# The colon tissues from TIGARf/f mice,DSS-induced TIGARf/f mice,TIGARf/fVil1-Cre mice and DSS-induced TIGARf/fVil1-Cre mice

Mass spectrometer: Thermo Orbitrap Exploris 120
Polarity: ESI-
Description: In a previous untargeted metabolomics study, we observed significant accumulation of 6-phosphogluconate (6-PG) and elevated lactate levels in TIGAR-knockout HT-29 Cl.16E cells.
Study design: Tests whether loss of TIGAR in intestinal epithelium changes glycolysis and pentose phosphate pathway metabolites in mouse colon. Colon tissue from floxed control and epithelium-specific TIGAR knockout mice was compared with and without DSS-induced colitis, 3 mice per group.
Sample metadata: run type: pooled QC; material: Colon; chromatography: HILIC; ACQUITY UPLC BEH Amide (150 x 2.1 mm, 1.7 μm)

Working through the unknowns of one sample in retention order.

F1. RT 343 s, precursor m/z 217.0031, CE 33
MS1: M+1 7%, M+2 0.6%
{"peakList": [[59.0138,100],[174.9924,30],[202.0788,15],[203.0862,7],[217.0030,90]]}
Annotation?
Neutral losses: C2H2O to 174.9924. Low-mass fragments fit 59.0138 C2H3O2-.

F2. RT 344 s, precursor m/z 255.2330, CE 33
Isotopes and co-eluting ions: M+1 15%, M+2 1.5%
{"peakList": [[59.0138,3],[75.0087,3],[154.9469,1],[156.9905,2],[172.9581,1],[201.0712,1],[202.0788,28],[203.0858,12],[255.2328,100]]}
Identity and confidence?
Ion C16H31O2-, likely [M-H]- of C16H32O2; structure open.

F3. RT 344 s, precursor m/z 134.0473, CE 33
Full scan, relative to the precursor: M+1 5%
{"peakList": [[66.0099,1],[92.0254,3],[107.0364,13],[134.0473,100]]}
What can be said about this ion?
Tentatively Adenine, Nc1nc[nH]c2ncnc1-2 (C5H5N5, [M-H]-).
Ranked candidates for C5H5N5 [M-H]-: 0.61 Adenine, Nc1nc[nH]c2ncnc1-2 | 0.06 1H-Pyrazolo[3,4-d]pyrimidin-4-amine, Nc1ncnc2[nH]ncc12 | 0.33 other
Peak assignments: m/z 92.0254 C4H2N3- (CH2N2 lost) | m/z 107.0364 C4H3N4- (HCN lost) | m/z 134.0473 C5H4N5- precursor

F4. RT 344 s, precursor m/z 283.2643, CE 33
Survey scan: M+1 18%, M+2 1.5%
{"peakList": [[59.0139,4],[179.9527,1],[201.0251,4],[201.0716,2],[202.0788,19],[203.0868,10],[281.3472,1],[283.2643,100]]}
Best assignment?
Ion C18H35O2-, likely [M-H]- of C18H36O2; structure open.

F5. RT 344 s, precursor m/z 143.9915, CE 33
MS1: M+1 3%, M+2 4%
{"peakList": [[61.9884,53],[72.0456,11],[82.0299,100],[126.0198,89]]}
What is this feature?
Unknown.

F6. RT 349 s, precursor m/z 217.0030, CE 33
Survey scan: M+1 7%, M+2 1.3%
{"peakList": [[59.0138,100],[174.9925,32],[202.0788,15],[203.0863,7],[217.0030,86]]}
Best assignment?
Neutral losses: C2H2O to 174.9925. Low-mass fragments fit 59.0138 C2H3O2-. Ranked ion formulas (unconfirmed): C4H11O6P2-, score 0.17.

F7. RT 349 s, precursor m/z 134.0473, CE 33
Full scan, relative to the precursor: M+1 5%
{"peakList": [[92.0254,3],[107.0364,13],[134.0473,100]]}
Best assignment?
Tentatively Adenine, Nc1nc[nH]c2ncnc1-2 (C5H5N5, [M-H]-).
Ranked candidates for C5H5N5 [M-H]-: 0.59 Adenine, Nc1nc[nH]c2ncnc1-2 | 0.07 1,6-dihydroimidazo[4,5-e][1,2,4]triazepine, C1=NNC=Nc2nc[nH]c21 | 0.04 2-Aminopurine, Nc1ncc2[nH]cnc2n1 | 0.03 3H-imidazo[4,5-b]pyrazin-5-amine, Nc1cnc2nc[nH]c2n1 | 0.27 other
Peak assignments: m/z 92.0254 C4H2N3- (CH2N2 lost) | m/z 107.0364 C4H3N4- (HCN lost) | m/z 134.0473 C5H4N5- precursor

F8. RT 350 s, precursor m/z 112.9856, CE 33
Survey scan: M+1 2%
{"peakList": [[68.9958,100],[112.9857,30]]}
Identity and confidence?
[M-H]- of C2HF3O2; a weak lead is Trifluoroacetic acid, O=C(O)C(F)(F)F or something close to it. Likely class: Carboxylic acids and derivatives.
Ranked candidates for C2HF3O2 [M-H]-: 0.49 Trifluoroacetic acid, O=C(O)C(F)(F)F | 0.51 other
Peak assignments: m/z 68.9958 CF3- (CO2 lost) | m/z 112.9857 C2F3O2- precursor

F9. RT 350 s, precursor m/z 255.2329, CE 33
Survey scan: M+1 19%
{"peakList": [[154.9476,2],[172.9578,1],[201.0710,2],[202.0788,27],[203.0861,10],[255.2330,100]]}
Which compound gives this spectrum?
Ion C16H31O2-, likely [M-H]- of C16H32O2; structure open.

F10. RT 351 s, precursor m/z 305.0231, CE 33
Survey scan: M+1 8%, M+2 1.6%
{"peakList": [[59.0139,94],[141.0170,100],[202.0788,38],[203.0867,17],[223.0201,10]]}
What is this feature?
Reads as salt cluster ion (C8H12O8Na3-).

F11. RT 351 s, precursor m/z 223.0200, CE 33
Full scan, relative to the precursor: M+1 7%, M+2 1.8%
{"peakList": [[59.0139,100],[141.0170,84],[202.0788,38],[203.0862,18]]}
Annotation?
Reads as salt cluster ion (C6H9O6Na2-).

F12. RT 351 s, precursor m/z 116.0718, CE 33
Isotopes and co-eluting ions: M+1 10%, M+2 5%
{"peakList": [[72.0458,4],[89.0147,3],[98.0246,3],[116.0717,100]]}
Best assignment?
Ion C5H10NO2-, likely [M-H]- of C5H11NO2; structure open.

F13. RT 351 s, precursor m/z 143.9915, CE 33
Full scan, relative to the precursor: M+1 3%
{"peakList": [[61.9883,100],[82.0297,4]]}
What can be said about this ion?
Reads as salt cluster ion (C2H3NO5Na-). This scan alone may not settle the call.

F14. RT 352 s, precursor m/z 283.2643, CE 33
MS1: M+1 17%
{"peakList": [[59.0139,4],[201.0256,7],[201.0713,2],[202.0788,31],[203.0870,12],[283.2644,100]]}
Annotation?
Ion C18H35O2-, likely [M-H]- of C18H36O2; structure open.

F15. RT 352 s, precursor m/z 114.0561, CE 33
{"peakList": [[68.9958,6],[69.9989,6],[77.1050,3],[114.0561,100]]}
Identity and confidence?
Ion formula probably C5H8NO2-.

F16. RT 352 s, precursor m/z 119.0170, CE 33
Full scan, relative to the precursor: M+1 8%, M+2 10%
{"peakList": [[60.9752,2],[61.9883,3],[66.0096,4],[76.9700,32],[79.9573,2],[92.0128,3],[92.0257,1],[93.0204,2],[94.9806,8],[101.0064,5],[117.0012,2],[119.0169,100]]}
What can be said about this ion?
Reads as inorganic or metal-containing ion.

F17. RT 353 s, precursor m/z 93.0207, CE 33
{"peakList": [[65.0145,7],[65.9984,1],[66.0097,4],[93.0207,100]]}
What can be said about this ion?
Ion C3HN4-, likely [M-H]- of C3H2N4; structure open.

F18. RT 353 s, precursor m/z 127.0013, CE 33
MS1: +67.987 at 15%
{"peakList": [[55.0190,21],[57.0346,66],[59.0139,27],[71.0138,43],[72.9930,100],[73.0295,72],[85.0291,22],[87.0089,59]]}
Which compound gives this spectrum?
Low-mass fragments fit 87.0089 C3H3O3-, 72.9930 C2HO3-, 71.0138 C3H3O2-, 59.0139 C2H3O2-, 55.0190 C3H3O-.

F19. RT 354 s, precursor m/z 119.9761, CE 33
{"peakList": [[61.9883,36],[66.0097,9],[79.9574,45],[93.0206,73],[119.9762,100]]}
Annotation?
Composition C2H2NO3S-; not identified further. The spectrum may be mixed.

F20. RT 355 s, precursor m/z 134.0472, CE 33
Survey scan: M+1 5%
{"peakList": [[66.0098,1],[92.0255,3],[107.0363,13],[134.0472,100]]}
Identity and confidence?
Tentatively Adenine, Nc1nc[nH]c2ncnc1-2 (C5H5N5, [M-H]-).
Ranked candidates for C5H5N5 [M-H]-: 0.60 Adenine, Nc1nc[nH]c2ncnc1-2 | 0.06 1H-Pyrazolo[3,4-d]pyrimidin-4-amine, Nc1ncnc2[nH]ncc12 | 0.34 other
Peak assignments: m/z 92.0255 C4H2N3- (CH2N2 lost) | m/z 107.0363 C4H3N4- (HCN lost) | m/z 134.0472 C5H4N5- precursor

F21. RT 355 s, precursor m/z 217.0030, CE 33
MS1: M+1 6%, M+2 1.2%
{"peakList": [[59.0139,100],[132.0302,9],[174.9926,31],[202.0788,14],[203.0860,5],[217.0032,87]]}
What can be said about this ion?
Neutral losses: C2H2O to 174.9926. Low-mass fragments fit 59.0139 C2H3O2-. Ranked ion formulas (unconfirmed): C4H11O6P2-, score 0.21.

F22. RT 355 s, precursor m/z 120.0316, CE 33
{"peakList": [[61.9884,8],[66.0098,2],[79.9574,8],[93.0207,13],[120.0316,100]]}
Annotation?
Composition C4H2N5-; not identified further. The spectrum may be mixed.
